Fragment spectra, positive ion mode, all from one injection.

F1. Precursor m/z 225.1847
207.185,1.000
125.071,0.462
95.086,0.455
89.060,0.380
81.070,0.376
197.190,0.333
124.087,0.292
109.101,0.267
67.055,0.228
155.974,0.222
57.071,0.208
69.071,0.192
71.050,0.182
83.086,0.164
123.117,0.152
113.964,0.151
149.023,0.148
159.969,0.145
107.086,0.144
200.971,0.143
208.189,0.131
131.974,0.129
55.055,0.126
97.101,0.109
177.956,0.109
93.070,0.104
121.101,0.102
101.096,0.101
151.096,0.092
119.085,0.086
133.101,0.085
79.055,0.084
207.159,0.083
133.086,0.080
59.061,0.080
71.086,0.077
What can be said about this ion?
Small ions: 123.117 C9H15+, 121.101 C9H13+, 109.101 C8H13+, 107.086 C8H11+, 101.096 C6H13O+, 97.101 C7H13+, 95.086 C7H11+, 93.070 C7H9+, 89.060 C4H9O2+, 83.086 C6H11+, 81.070 C6H9+, 79.055 C6H7+, 71.086 C5H11+, 71.050 C4H7O+, 69.071 C5H9+, 67.055 C5H7+, 57.071 C4H9+, 55.055 C4H7+. Retention 14.1 min.

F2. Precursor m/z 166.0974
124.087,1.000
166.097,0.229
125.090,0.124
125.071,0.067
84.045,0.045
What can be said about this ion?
Small ions: 124.087 C6H10N3+. Retention 14.2 min.

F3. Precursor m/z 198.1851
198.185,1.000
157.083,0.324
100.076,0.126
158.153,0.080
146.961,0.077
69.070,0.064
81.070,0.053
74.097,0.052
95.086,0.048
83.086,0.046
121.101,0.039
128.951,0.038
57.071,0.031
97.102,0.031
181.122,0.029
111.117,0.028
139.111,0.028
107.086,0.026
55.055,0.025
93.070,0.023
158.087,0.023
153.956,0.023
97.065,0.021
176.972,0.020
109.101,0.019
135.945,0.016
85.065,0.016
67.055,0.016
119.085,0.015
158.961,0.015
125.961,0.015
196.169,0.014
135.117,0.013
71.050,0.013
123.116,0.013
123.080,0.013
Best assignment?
Small ions: 111.117 C8H15+, 109.101 C8H13+, 100.076 C5H10NO+, 97.102 C7H13+, 97.065 C6H9O+, 95.086 C7H11+, 83.086 C6H11+, 81.070 C6H9+, 74.097 C4H12N+, 69.070 C5H9+, 57.071 C4H9+, 55.055 C4H7+. Retention 14.2 min.

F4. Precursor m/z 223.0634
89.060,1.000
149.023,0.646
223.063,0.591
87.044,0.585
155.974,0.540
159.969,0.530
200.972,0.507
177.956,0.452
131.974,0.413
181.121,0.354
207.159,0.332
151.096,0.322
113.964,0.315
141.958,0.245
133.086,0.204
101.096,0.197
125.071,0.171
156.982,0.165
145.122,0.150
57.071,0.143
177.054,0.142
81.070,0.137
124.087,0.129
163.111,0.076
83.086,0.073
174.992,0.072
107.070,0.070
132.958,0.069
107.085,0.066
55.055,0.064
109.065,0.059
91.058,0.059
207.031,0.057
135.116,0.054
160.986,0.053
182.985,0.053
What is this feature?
Small ions: 124.087 C6H10N3+, 109.065 C7H9O+, 107.085 C8H11+, 107.070 C4H11O3+, 101.096 C6H13O+, 89.060 C4H9O2+, 87.044 C4H7O2+, 83.086 C6H11+, 81.070 C6H9+, 57.071 C4H9+, 55.055 C4H7+. Retention 14.3 min.

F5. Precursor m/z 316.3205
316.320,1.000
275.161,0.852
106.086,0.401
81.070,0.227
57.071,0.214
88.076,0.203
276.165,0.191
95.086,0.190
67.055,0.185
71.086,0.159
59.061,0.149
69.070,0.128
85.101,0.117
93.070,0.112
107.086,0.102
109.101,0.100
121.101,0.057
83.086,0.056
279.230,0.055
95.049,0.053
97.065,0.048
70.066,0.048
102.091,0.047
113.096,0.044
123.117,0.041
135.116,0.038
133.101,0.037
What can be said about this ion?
Small ions: 109.101 C8H13+, 107.086 C8H11+, 106.086 C4H12NO2+, 102.091 C5H12NO+, 97.065 C6H9O+, 95.086 C7H11+, 95.049 C6H7O+, 93.070 C7H9+, 88.076 C4H10NO+, 85.101 C6H13+, 83.086 C6H11+, 81.070 C6H9+, 71.086 C5H11+, 70.066 C4H8N+, 69.070 C5H9+, 67.055 C5H7+, 59.061 C2H7N2+, 57.071 C4H9+. Retention 14.3 min.

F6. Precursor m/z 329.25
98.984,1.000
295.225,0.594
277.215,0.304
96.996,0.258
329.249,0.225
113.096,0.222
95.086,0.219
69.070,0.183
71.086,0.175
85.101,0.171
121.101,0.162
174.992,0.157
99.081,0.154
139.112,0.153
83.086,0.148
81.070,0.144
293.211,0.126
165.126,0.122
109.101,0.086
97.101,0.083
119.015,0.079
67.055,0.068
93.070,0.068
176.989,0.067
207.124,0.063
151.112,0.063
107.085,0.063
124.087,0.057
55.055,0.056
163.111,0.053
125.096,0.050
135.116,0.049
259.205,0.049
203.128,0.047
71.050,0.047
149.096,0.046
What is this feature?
Small ions: 124.087 C6H10N3+, 121.101 C9H13+, 113.096 C7H13O+, 109.101 C8H13+, 107.085 C8H11+, 99.081 C6H11O+, 97.101 C7H13+, 95.086 C7H11+, 93.070 C7H9+, 85.101 C6H13+, 83.086 C6H11+, 81.070 C6H9+, 71.086 C5H11+, 69.070 C5H9+, 67.055 C5H7+. Retention 14.3 min.

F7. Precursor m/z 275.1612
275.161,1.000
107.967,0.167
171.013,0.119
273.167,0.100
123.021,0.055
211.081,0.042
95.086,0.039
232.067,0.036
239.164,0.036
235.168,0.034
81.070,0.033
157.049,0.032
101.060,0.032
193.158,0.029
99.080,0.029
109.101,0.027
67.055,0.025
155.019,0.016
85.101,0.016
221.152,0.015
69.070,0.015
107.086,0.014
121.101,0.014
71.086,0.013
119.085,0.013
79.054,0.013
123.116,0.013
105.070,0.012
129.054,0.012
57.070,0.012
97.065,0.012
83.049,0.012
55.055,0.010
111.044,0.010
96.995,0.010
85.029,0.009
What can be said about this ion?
Small ions: 119.085 C9H11+, 111.044 C6H7O2+, 109.101 C8H13+, 107.086 C8H11+, 105.070 C8H9+, 101.060 C5H9O2+, 99.080 C6H11O+, 97.065 C6H9O+, 95.086 C7H11+, 85.101 C6H13+, 85.029 C4H5O2+, 83.049 C5H7O+, 81.070 C6H9+, 79.054 C6H7+, 71.086 C5H11+, 69.070 C5H9+, 67.055 C5H7+, 57.070 C4H9+, 55.055 C4H7+. Retention 14.3 min.

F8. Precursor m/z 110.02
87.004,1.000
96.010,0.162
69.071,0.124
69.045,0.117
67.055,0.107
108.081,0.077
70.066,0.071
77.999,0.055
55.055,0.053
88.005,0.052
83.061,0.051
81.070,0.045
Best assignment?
No confident match or formula. Retention 14.3 min.

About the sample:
Organism or sample type: Streptomyces griseoflavus
MS platform: Q Exactive
Preparation in this study: LC-purified hormaomycin analysed on a Q Exactive mass spectrometer.
Study design: LC-MS analysis of a liquid chromatography purified hormaomycin sample from Streptomyces griseoflavus W384. The single run serves as a reference for the natural product hormaomycin.
Run details: strain: W384; material: hormaomycin (LC purified); method: Q Exactive; run type: standard
Project: hormaomycin (Streptomyces griseoflavus W384)
MassIVE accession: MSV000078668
